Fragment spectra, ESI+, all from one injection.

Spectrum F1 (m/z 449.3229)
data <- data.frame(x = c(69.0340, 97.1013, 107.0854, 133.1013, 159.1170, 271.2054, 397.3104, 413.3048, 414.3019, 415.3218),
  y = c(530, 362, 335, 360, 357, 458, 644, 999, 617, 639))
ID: Best ion formula, uncertain: C27H45O5+. This ion alone may not settle the call. Confidence 0.58. RT 4.5 min.
Peaks:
69.0340 = C4H5O+
97.1013 = C7H13+
107.0854 = C8H11+
133.1013 = C10H13+
159.1170 = C12H15+
271.2054 = C19H27O+ loss of C8H18O4
413.3048 = C27H41O3+ loss of 2 H2O

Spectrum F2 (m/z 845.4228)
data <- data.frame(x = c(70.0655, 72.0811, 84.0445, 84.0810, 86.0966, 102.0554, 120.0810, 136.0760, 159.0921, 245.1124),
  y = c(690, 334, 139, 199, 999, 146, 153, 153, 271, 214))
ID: By mass alone: 159.0921 C10H11N2+, 136.0760 C8H10NO+, 102.0554 C4H8NO2+, 86.0966 C5H12N+, 84.0810 C5H10N+, 84.0445 C4H6NO+, 72.0811 C4H10N+, 70.0655 C4H8N+. Formula: undetermined. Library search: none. RT 2.9 min.

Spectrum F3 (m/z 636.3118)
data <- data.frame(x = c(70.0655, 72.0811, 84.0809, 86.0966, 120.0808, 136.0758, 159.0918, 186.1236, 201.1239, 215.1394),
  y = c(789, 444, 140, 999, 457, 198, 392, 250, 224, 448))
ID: By mass alone: 159.0918 C10H11N2+, 86.0966 C5H12N+, 84.0809 C5H10N+, 72.0811 C4H10N+, 70.0655 C4H8N+. Formula: undetermined. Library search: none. RT 3.1 min.

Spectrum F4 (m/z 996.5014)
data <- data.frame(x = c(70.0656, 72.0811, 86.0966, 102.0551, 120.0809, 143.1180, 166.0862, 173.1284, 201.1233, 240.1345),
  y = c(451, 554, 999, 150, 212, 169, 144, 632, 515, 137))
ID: By mass alone: 102.0551 C4H8NO2+, 86.0966 C5H12N+, 72.0811 C4H10N+, 70.0656 C4H8N+. Formula: undetermined. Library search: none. RT 3.1 min.

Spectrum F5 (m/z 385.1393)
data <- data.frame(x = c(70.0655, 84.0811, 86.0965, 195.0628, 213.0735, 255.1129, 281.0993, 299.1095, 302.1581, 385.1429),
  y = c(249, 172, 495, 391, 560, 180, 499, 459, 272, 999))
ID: By mass alone: 86.0965 C5H12N+, 84.0811 C5H10N+, 70.0655 C4H8N+. Formula: undetermined. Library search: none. RT 3.2 min.

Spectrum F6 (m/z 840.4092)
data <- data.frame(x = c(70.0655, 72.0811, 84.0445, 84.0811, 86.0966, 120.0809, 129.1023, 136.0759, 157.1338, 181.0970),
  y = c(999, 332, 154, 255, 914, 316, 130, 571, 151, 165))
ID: Best ion formula, uncertain: C41H58N7O12+. This ion alone may not settle the call. Confidence 0.65. RT 2.8 min.
Peaks:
70.0655 = C4H8N+
72.0811 = C4H10N+
84.0445 = C4H6NO+
84.0811 = C5H10N+
86.0966 = C5H12N+
136.0759 = C8H10NO+
157.1338 = C8H17N2O+
181.0970 = C9H13N2O2+

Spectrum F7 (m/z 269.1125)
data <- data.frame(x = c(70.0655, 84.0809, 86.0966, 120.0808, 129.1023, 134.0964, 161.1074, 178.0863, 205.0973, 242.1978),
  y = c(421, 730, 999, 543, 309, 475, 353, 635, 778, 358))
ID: C12H17N2O5+; most likely C12H16N2O5 as [M+H]+. No structure assigned. Class: Carboxylic acids and derivatives. Confidence 0.75. RT 1.7 min.
Peaks:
70.0655 = C4H8N+ loss of C8H9NO5
84.0809 = C5H10N+ loss of C7H7NO5
86.0966 = C5H12N+ loss of C7H5NO5
134.0964 = C9H12N+ loss of C3H5NO5
161.1074 = C10H13N2+ loss of C2H4O5
178.0863 = C10H12NO2+ loss of C2H5NO3
205.0973 = C11H13N2O2+ loss of CH2O2 + H2O

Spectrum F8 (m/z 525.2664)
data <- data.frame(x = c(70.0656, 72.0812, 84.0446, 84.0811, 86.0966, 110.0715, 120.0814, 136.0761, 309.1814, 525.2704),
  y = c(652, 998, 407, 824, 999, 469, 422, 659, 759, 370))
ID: By mass alone: 136.0761 C8H10NO+, 86.0966 C5H12N+, 84.0811 C5H10N+, 84.0446 C4H6NO+, 72.0812 C4H10N+, 70.0656 C4H8N+. Formula: undetermined. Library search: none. RT 1.4 min.

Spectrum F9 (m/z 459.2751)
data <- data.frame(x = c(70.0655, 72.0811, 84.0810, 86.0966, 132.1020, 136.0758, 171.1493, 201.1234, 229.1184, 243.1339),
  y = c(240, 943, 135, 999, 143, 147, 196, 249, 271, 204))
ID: By mass alone: 86.0966 C5H12N+, 84.0810 C5H10N+, 72.0811 C4H10N+, 70.0655 C4H8N+. Formula: undetermined. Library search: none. RT 2.2 min.

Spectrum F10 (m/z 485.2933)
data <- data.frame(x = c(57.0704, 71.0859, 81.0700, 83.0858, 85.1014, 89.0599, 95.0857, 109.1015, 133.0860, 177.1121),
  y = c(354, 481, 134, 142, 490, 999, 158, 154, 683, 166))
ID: By mass alone: 109.1015 C8H13+, 95.0857 C7H11+, 89.0599 C4H9O2+, 85.1014 C6H13+, 83.0858 C6H11+, 81.0700 C6H9+, 71.0859 C5H11+, 57.0704 C4H9+. Formula candidates: C22H45O11+ (90% of fragment height). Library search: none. RT 5.1 min.

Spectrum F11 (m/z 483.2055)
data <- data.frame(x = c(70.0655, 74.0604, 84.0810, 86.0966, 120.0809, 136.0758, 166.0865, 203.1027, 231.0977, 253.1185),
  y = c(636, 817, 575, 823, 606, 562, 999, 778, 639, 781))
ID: By mass alone: 86.0966 C5H12N+, 84.0810 C5H10N+, 74.0604 C3H8NO+, 70.0655 C4H8N+. Formula: undetermined. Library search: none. RT 1.6 min.

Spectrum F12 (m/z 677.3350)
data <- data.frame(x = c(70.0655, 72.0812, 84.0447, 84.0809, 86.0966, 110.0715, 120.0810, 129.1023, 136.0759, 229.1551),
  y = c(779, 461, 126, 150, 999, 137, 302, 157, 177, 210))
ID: By mass alone: 136.0759 C8H10NO+, 86.0966 C5H12N+, 84.0809 C5H10N+, 84.0447 C4H6NO+, 72.0812 C4H10N+, 70.0655 C4H8N+. Formula: undetermined. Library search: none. RT 2.7 min.

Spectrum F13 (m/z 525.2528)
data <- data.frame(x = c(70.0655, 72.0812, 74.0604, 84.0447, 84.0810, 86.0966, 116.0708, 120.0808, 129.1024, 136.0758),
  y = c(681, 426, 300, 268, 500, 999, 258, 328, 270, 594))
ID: By mass alone: 116.0708 C5H10NO2+, 86.0966 C5H12N+, 84.0810 C5H10N+, 84.0447 C4H6NO+, 74.0604 C3H8NO+, 72.0812 C4H10N+, 70.0655 C4H8N+. Formula: undetermined. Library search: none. RT 1.6 min.

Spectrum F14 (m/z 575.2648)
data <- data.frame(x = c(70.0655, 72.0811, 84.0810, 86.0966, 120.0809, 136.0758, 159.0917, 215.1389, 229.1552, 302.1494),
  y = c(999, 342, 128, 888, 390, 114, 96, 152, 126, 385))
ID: Best ion formula, uncertain: C30H35N6O6+. Class: Polypeptides. This scan alone may not settle the call. Confidence 0.89. RT 3.1 min.
Peaks:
70.0655 = C4H8N+
72.0811 = C4H10N+
84.0810 = C5H10N+
86.0966 = C5H12N+
136.0758 = C8H10NO+
159.0917 = C10H11N2+
215.1389 = C10H19N2O3+
229.1552 = C11H21N2O3+
302.1494 = C16H20N3O3+

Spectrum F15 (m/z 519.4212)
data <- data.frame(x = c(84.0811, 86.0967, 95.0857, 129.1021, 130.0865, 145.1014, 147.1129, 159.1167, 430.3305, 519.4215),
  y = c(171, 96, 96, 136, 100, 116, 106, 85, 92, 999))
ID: By mass alone: 159.1167 C12H15+, 147.1129 C6H15N2O2+, 145.1014 C11H13+, 130.0865 C6H12NO2+, 95.0857 C7H11+, 86.0967 C5H12N+, 84.0811 C5H10N+. Formula: undetermined. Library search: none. RT 3.6 min.

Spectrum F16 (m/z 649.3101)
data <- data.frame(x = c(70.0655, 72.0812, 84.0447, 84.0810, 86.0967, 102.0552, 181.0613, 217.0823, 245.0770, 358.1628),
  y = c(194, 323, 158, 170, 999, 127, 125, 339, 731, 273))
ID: By mass alone: 102.0552 C4H8NO2+, 86.0967 C5H12N+, 84.0810 C5H10N+, 84.0447 C4H6NO+, 72.0812 C4H10N+, 70.0655 C4H8N+. Formula: undetermined. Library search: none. RT 1.4 min.

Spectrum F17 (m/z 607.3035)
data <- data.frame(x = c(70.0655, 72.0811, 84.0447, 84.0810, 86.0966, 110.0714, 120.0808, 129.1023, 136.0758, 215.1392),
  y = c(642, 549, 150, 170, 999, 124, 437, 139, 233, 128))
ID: By mass alone: 86.0966 C5H12N+, 84.0810 C5H10N+, 84.0447 C4H6NO+, 72.0811 C4H10N+, 70.0655 C4H8N+. Formula: undetermined. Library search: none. RT 2.5 min.

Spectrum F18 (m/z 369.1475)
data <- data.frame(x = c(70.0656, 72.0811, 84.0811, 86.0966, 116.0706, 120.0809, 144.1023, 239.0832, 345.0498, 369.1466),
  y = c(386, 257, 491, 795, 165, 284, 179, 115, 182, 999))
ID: By mass alone: 144.1023 C7H14NO2+, 116.0706 C5H10NO2+, 86.0966 C5H12N+, 84.0811 C5H10N+, 72.0811 C4H10N+, 70.0656 C4H8N+. Formula candidates: C17H25N2O5S+ (76% of fragment height). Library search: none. RT 2.7 min.

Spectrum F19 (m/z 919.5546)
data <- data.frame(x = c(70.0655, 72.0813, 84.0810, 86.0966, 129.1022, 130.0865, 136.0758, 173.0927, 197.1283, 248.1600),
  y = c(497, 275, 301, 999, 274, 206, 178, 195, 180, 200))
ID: By mass alone: 130.0865 C6H12NO2+, 86.0966 C5H12N+, 84.0810 C5H10N+, 72.0813 C4H10N+, 70.0655 C4H8N+. Formula: undetermined. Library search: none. RT 2.1 min.

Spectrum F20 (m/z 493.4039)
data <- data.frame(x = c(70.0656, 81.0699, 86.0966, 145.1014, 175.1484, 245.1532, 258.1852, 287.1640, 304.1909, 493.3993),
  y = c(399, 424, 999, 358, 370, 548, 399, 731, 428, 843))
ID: By mass alone: 145.1014 C11H13+, 86.0966 C5H12N+, 81.0699 C6H9+, 70.0656 C4H8N+. Formula: undetermined. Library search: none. RT 3.6 min.

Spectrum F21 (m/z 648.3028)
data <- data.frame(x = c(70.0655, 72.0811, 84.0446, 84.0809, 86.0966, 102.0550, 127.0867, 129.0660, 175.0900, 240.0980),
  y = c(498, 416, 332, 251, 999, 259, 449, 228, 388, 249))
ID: By mass alone: 129.0660 C5H9N2O2+, 102.0550 C4H8NO2+, 86.0966 C5H12N+, 84.0809 C5H10N+, 84.0446 C4H6NO+, 72.0811 C4H10N+, 70.0655 C4H8N+. Formula: undetermined. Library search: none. RT 1.9 min.

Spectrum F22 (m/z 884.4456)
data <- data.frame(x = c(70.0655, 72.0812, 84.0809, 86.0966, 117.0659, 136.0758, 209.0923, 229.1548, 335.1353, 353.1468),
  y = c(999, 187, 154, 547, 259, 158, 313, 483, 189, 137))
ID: By mass alone: 117.0659 C4H9N2O2+, 86.0966 C5H12N+, 84.0809 C5H10N+, 72.0812 C4H10N+, 70.0655 C4H8N+. Formula: undetermined. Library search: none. RT 2.5 min.

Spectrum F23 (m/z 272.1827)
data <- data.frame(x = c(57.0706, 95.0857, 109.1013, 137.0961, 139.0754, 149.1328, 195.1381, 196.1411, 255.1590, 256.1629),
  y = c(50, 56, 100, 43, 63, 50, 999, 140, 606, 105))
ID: Formula: undetermined. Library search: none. RT 4.2 min.

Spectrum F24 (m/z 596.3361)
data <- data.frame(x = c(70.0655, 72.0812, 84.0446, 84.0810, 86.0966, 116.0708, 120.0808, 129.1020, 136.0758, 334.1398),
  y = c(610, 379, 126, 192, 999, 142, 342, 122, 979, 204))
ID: By mass alone: 116.0708 C5H10NO2+, 86.0966 C5H12N+, 84.0810 C5H10N+, 84.0446 C4H6NO+, 72.0812 C4H10N+, 70.0655 C4H8N+. Formula candidates: C30H50N3O7S+ (100% of fragment height). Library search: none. RT 2.6 min.

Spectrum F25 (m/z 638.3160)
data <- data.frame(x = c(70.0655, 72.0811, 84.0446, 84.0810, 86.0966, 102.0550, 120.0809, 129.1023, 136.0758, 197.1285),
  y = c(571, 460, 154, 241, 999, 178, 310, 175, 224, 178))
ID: By mass alone: 102.0550 C4H8NO2+, 86.0966 C5H12N+, 84.0810 C5H10N+, 84.0446 C4H6NO+, 72.0811 C4H10N+, 70.0655 C4H8N+. Formula: undetermined. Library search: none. RT 2.3 min.

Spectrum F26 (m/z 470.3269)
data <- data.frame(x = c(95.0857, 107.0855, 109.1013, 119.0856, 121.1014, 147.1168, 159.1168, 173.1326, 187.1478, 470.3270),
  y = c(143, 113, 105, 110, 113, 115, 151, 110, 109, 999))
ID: The ion is C29H44NO4+. This scan alone may not settle the call. Confidence 0.97. RT 3.7 min.
Peaks:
95.0857 = C7H11+
107.0855 = C8H11+
109.1013 = C8H13+
119.0856 = C9H11+
121.1014 = C9H13+
147.1168 = C11H15+
159.1168 = C12H15+
173.1326 = C13H17+
187.1478 = C14H19+
470.3270 = precursor

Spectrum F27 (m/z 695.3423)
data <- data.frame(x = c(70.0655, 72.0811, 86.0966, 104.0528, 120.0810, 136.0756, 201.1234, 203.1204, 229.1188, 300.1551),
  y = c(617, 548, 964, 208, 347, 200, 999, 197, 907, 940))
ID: By mass alone: 86.0966 C5H12N+, 72.0811 C4H10N+, 70.0655 C4H8N+. Formula: undetermined. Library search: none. RT 3.1 min.

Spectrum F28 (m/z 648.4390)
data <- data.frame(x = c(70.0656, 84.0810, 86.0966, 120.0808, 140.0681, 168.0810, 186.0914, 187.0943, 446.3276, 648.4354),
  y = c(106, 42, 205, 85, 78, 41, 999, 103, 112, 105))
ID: By mass alone: 86.0966 C5H12N+, 70.0656 C4H8N+. Formula: undetermined. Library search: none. RT 3.8 min.

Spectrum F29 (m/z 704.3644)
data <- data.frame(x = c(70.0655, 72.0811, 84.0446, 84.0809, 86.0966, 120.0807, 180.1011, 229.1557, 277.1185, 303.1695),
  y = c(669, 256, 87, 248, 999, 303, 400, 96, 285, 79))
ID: By mass alone: 86.0966 C5H12N+, 84.0809 C5H10N+, 84.0446 C4H6NO+, 72.0811 C4H10N+, 70.0655 C4H8N+. Formula: undetermined. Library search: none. RT 3.5 min.

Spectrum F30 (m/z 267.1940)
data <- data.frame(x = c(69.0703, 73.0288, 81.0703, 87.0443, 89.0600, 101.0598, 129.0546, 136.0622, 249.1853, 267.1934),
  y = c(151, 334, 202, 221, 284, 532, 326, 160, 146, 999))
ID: By mass alone: 89.0600 C4H9O2+, 87.0443 C4H7O2+, 81.0703 C6H9+, 73.0288 C3H5O2+, 69.0703 C5H9+. Formula: undetermined. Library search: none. RT 3.4 min.

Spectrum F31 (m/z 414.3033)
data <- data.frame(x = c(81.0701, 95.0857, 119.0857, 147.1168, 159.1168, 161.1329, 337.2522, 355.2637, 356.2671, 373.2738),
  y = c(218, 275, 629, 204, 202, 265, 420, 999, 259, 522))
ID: By mass alone: 161.1329 C12H17+, 159.1168 C12H15+, 147.1168 C11H15+, 119.0857 C9H11+, 95.0857 C7H11+, 81.0701 C6H9+. Formula: undetermined. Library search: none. RT 4.9 min.

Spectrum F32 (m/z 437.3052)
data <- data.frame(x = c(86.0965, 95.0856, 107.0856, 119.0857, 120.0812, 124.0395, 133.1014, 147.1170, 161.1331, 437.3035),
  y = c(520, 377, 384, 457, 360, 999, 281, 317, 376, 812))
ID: By mass alone: 161.1331 C12H17+, 147.1170 C11H15+, 133.1014 C10H13+, 119.0857 C9H11+, 107.0856 C8H11+, 95.0856 C7H11+, 86.0965 C5H12N+. Formula: undetermined. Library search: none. RT 3.4 min.

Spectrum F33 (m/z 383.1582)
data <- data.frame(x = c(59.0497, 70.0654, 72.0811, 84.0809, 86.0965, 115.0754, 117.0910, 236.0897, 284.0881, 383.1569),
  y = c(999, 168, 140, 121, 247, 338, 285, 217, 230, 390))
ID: C19H24N2NaO5+; most likely C19H24N2O5 as [M+Na]+. No structure assigned. This ion alone may not settle the call. Confidence 0.82. RT 3.4 min.
Peaks:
59.0497 = C3H7O+
70.0654 = C4H8N+
72.0811 = C4H10N+
84.0809 = C5H10N+
86.0965 = C5H12N+
115.0754 = C6H11O2+
117.0910 = C6H13O2+
236.0897 = C10H15NNaO4+ loss of C9H9NO
284.0881 = C14H15NNaO4+ loss of C5H9NO
383.1569 = precursor

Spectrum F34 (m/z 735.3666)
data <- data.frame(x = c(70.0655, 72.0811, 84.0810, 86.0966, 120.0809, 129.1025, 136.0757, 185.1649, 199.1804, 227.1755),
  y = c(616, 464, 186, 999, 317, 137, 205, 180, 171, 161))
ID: By mass alone: 86.0966 C5H12N+, 84.0810 C5H10N+, 72.0811 C4H10N+, 70.0655 C4H8N+. Formula candidates: C32H55N4O15+ (97% of fragment height); C29H59N4O15S+ (100% of fragment height). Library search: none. RT 2.6 min.

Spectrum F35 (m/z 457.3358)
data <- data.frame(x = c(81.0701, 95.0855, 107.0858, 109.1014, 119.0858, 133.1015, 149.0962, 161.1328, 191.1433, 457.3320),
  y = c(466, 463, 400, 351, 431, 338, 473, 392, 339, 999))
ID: By mass alone: 161.1328 C12H17+, 133.1015 C10H13+, 119.0858 C9H11+, 109.1014 C8H13+, 107.0858 C8H11+, 95.0855 C7H11+, 81.0701 C6H9+. Formula candidates: C23H45N4O5+ (100% of fragment height). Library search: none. RT 3.8 min.

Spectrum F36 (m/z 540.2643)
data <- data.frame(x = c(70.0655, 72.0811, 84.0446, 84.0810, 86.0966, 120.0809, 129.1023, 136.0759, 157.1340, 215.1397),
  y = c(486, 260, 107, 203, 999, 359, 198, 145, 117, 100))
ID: Best ion formula, uncertain: C24H38N5O9+. This ion alone may not settle the call. Confidence 0.68. RT 2.5 min.
Peaks:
70.0655 = C4H8N+
72.0811 = C4H10N+
84.0446 = C4H6NO+
84.0810 = C5H10N+
86.0966 = C5H12N+
136.0759 = C8H10NO+
157.1340 = C8H17N2O+
215.1397 = C10H19N2O3+

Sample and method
Sample origin: Mus musculus
Acquired on: Q Exactive
Run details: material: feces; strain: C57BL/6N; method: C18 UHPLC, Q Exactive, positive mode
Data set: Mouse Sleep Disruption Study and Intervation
Keywords: Sleep Disruption
Accession: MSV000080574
